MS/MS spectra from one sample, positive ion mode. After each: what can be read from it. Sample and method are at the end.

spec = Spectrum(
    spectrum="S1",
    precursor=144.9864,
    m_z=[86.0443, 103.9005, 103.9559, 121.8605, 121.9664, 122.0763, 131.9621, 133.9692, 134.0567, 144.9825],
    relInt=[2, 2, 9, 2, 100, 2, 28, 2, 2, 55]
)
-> Likely inorganic or metal-containing ion. Elutes at 9.6 min.

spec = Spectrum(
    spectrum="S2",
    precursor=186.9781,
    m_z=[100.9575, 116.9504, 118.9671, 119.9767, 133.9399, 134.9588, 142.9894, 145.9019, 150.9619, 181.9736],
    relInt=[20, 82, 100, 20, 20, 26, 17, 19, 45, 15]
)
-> Likely inorganic or metal-containing ion. Elutes at 9.9 min.

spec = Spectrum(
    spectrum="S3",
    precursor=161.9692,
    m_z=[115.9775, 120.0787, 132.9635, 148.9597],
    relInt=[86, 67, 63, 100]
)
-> Likely inorganic or metal-containing ion. Elutes at 9.9 min.

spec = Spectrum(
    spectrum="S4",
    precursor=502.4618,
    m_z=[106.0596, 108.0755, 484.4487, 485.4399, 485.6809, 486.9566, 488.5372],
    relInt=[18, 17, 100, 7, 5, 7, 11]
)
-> Best ion formula, uncertain: C33H60NO2+. Elutes at 10.1 min.
Peak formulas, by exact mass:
- 484.4487 C33H58NO+

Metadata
Source: Rosmarinus officinalis
Acquired on: Maxis II qTOF
Run details: method: Maxis II qTOF; material: leaf; setting: plant zone 5
Project: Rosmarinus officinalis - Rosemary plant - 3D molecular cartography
